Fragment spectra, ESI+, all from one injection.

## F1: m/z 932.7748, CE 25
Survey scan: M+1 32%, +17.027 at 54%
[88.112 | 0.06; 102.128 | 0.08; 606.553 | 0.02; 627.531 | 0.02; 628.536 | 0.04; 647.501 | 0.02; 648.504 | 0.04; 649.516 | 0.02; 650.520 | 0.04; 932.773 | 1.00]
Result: Ion formula C59H104NaO6+; adduct and structure open. The selected precursor is its M+1 isotope peak. RT 16.8 min.

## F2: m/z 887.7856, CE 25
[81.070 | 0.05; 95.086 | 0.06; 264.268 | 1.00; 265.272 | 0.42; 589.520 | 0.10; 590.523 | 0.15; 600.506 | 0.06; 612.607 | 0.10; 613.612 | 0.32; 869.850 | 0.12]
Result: Ion formula C56H104NO6+; adduct and structure open. The selected precursor is its M+1 isotope peak. The spectrum may be mixed. RT 16.8 min.

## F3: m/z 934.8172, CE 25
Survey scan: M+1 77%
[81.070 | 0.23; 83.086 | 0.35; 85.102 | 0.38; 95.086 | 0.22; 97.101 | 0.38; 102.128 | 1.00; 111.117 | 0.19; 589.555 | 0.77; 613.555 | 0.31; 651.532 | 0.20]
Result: Best ion formula, uncertain: C61H108NO5+. RT 16.8 min.
Peak formulas, by exact mass: 81.070 C6H9+ | 83.086 C6H11+ | 85.102 C6H13+ | 95.086 C7H11+ | 97.101 C7H13+ | 111.117 C8H15+ | 589.555 C39H73O3+ | 613.555 C41H73O3+

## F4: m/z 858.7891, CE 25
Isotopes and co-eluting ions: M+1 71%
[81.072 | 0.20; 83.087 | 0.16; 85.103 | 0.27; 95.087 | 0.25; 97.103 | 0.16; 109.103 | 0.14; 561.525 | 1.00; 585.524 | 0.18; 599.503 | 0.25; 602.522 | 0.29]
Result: Best ion formula, uncertain: C55H104NO5+. This scan alone may not settle the call. RT 16.8 min.

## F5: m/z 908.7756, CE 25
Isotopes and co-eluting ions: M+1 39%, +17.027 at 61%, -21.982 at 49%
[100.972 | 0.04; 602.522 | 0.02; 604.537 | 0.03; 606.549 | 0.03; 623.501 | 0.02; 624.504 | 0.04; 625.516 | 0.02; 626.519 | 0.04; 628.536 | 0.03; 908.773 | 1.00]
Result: Best ion formula, uncertain: C57H104NaO6+. The selected precursor is its M+1 isotope peak. RT 16.9 min.

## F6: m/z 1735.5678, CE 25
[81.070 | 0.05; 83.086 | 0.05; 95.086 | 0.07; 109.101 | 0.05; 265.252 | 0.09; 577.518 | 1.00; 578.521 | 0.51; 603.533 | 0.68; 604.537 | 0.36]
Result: Ion formula C110H208NO12+; adduct and structure open. Another ion of the same compound would help confirm this. Much of the strong signal is not assigned to this ion. RT 16.8 min.

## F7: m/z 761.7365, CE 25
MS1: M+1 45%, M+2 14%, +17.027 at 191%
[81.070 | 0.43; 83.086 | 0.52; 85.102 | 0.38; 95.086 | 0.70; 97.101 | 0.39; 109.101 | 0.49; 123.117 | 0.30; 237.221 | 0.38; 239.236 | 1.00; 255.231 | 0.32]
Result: Best ion formula, uncertain: C50H97O4+. Another ion of the same compound would help confirm this. RT 16.9 min.
Peak formulas, by exact mass: 81.070 C6H9+ | 83.086 C6H11+ | 85.102 C6H13+ | 95.086 C7H11+ | 97.101 C7H13+ | 109.101 C8H13+ | 123.117 C9H15+ | 237.221 C16H29O+

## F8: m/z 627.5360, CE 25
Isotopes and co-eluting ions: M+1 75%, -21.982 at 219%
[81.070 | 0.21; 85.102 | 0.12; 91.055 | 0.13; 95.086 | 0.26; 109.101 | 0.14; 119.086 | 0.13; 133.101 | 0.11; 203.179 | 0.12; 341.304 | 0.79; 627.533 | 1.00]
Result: Ion formula C41H71O4+; adduct and structure open. Likely class: Glycerolipids. RT 16.8 min.
Peak formulas, by exact mass: 81.070 C6H9+ | 85.102 C6H13+ | 91.055 C7H7+ | 95.086 C7H11+ | 109.101 C8H13+ | 119.086 C9H11+ | 133.101 C10H13+ | 203.179 C15H23+ | 627.533 C41H71O4+ precursor

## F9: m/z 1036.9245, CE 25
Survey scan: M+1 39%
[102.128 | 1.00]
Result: Best ion formula, uncertain: C67H122NO6+. This scan alone may not settle the call. RT 16.8 min.

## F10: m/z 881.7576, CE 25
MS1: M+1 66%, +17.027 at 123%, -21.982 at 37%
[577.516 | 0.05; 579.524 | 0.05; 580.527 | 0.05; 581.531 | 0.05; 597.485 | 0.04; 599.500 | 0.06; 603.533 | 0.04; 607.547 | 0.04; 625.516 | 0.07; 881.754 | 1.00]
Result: C55H102NaO6+; most likely C55H102O6 as [M+Na]+. No structure assigned. Likely class: Glycerolipids. RT 16.9 min.
Peak formulas, by exact mass: 577.516 C35H70NaO4+ | 581.531 C40H69O2+ | 597.485 C37H66NaO4+ | 599.500 C37H68NaO4+ | 603.533 C37H72NaO4+ | 607.547 C40H72NaO2+ | 625.516 C39H70NaO4+ | 881.754 C55H102NaO6+ precursor

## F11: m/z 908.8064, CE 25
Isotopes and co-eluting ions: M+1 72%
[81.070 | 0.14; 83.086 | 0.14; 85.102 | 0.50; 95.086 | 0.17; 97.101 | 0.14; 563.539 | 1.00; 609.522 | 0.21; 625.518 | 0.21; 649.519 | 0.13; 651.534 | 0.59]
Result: C59H106NO5+; most likely C59H102O5 as [M+NH4]+. No structure assigned. Likely class: Glycerolipids. This scan alone may not settle the call. RT 16.8 min.
Peak formulas, by exact mass: 81.070 C6H9+ | 83.086 C6H11+ | 85.102 C6H13+ | 95.086 C7H11+ | 97.101 C7H13+ | 563.539 C37H71O3+ | 625.518 C41H69O4+ | 651.534 C43H71O4+

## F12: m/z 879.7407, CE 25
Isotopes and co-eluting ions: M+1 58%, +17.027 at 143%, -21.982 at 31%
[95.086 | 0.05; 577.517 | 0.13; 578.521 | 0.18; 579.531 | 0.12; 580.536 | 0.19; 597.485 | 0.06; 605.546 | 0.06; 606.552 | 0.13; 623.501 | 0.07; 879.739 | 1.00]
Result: Ion formula C55H100NaO6+; adduct and structure open. This scan alone may not settle the call. RT 16.8 min.

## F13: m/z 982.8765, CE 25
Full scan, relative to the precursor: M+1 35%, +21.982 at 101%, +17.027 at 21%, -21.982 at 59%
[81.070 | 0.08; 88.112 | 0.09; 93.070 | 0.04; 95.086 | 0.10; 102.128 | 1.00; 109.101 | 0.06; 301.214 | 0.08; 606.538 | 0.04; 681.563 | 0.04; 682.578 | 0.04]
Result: Best ion formula, uncertain: C61H117NNaO6+. Another ion of the same compound would help confirm this. RT 16.8 min.
Peak formulas, by exact mass: 81.070 C6H9+ | 88.112 C5H14N+ | 93.070 C7H9+ | 95.086 C7H11+ | 102.128 C6H16N+ | 109.101 C8H13+ | 301.214 C18H30NaO2+ | 682.578 C42H77NNaO4+

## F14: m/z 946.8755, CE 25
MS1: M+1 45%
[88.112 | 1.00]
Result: Best ion formula, uncertain: C60H116NO6+. RT 16.9 min.

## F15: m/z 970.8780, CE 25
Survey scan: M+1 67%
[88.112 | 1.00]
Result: Best ion formula, uncertain: C62H116NO6+. This scan alone may not settle the call. RT 16.8 min.

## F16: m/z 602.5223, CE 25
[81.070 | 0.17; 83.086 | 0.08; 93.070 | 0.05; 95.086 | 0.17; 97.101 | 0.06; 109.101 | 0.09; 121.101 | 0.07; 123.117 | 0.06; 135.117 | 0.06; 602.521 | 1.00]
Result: Low-mass fragments fit 135.117 C10H15+, 123.117 C9H15+, 121.101 C9H13+, 109.101 C8H13+, 97.101 C7H13+, 95.086 C7H11+, 93.070 C7H9+, 83.086 C6H11+, 81.070 C6H9+. RT 16.9 min.

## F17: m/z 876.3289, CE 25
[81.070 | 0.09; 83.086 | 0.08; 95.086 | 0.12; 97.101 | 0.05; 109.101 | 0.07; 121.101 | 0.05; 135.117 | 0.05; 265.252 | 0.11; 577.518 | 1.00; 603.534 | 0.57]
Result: Low-mass fragments fit 121.101 C9H13+, 109.101 C8H13+, 97.101 C7H13+, 95.086 C7H11+, 83.086 C6H11+, 81.070 C6H9+. The spectrum may be mixed. RT 16.9 min.

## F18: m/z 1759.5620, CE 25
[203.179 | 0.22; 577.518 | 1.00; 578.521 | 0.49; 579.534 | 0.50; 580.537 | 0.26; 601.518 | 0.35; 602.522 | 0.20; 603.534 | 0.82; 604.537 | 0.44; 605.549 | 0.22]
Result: Ion formula C112H208NO12+; adduct and structure open. Another ion of the same compound would help confirm this. Much of the strong signal is not assigned to this ion. RT 16.8 min.

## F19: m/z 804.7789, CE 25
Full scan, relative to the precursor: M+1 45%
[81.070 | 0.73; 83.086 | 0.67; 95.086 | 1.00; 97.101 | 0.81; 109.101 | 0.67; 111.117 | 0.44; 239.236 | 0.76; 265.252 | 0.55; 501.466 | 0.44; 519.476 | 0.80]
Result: Best ion formula, uncertain: C52H102NO4+. Another ion of the same compound would help confirm this. RT 16.9 min.
Peak formulas, by exact mass: 81.070 C6H9+ | 83.086 C6H11+ | 95.086 C7H11+ | 97.101 C7H13+ | 109.101 C8H13+ | 111.117 C8H15+ | 239.236 C16H31O+ | 519.476 C34H63O3+

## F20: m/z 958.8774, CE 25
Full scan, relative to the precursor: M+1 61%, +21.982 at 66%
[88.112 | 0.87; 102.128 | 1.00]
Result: Best ion formula, uncertain: C61H116NO6+. This scan alone may not settle the call. RT 16.8 min.

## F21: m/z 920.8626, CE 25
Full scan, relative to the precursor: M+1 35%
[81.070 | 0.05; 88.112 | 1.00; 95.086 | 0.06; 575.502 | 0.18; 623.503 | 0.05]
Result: Best ion formula, uncertain: C58H114NO6+. RT 16.9 min.
Peak formulas, by exact mass: 81.070 C6H9+ | 95.086 C7H11+

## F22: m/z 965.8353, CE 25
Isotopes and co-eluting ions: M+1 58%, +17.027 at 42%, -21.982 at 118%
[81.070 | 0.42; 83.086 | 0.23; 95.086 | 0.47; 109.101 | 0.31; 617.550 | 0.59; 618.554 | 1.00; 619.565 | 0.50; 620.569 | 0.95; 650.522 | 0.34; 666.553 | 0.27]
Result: Ion formula C62H110NO6+; adduct and structure open. Likely class: Glycerolipids. The selected precursor is its M+1 isotope peak. RT 16.8 min.

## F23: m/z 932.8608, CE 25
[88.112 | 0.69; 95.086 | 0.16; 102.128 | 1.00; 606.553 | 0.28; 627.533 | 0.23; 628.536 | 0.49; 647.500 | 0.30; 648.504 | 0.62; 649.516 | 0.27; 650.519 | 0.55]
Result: Best ion formula, uncertain: C59H114NO6+. This scan alone may not settle the call. The spectrum may be mixed. RT 16.8 min.

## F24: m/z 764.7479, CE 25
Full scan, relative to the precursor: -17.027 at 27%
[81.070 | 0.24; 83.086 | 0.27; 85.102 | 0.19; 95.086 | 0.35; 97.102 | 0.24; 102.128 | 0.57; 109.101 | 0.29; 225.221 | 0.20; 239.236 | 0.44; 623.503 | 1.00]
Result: Low-mass fragments fit 109.101 C8H13+, 102.128 C6H16N+, 97.102 C7H13+, 95.086 C7H11+, 85.102 C6H13+, 83.086 C6H11+, 81.070 C6H9+. RT 16.8 min.

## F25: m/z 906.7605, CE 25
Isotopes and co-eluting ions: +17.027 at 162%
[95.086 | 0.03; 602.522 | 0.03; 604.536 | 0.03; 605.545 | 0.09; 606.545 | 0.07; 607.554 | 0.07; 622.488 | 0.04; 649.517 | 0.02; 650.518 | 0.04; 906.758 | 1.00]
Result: Best ion formula, uncertain: C57H102NaO6+. The selected precursor is its M+1 isotope peak. RT 16.8 min.

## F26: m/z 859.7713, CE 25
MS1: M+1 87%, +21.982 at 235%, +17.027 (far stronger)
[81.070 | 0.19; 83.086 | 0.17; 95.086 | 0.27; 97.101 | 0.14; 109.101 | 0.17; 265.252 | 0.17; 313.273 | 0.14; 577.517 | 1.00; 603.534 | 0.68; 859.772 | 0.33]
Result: Ion formula C55H103O6+; adduct and structure open. Likely class: Glycerolipids. RT 16.9 min.
Peak formulas, by exact mass: 81.070 C6H9+ | 83.086 C6H11+ | 95.086 C7H11+ | 97.101 C7H13+ | 109.101 C8H13+ | 603.534 C39H71O4+ | 859.772 C55H103O6+ precursor

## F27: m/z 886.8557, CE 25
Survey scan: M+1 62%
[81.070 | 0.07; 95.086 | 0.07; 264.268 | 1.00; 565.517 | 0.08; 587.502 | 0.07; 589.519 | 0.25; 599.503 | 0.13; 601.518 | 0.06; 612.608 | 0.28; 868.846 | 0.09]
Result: C58H112NO4+; most likely C58H111NO4 as [M+H]+. No structure assigned. RT 16.8 min.
Possible structures for C58H111NO4 [M+H]+ (probability): CCCCCCCCC=CCCCCCCCCCCCCCC(=O)NC(COC(=O)CCCCCCCCCCCCCCC)C(O)C=CCCCCCCCCCCCCC, p=48% | something else, p=52%
Peak formulas, by exact mass: 81.070 C6H9+ | 95.086 C7H11+ | 264.268 C18H34N+ | 589.519 C38H69O4+ | 612.608 C42H78NO+ | 868.846 C58H110NO3+ (loss of H2O)

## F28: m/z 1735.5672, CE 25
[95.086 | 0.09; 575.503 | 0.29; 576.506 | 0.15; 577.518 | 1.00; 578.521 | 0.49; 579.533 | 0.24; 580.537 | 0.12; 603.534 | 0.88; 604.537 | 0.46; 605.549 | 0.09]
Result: Ion formula C110H208NO12+; adduct and structure open. Another ion of the same compound would help confirm this. Much of the strong signal is not assigned to this ion. RT 16.9 min.

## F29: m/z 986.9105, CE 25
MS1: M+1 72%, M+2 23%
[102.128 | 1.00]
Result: Best ion formula, uncertain: C63H120NO6+. Likely class: Glycerolipids. RT 16.9 min.

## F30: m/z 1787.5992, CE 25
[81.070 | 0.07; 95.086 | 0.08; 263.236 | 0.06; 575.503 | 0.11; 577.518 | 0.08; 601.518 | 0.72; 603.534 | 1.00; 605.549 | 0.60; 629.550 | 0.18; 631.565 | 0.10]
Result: Best ion formula, uncertain: C114H212NO12+. Another ion of the same compound would help confirm this. Much of the strong signal is not assigned to this ion. RT 16.9 min.

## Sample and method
Source: Mus musculus
Acquired on: Thermo Q Exactive Plus Orbitrap
Sample: treatment: 24 h fasting then N-acetylcysteine; time: 3 h NAC; genotype: wild type; material: liver; method: positive mode, reversed phase C18; chromatography: Reversed phase; ACQUITY UPLC CSH C18 (100 x 2.1mm,1.7um)
Title: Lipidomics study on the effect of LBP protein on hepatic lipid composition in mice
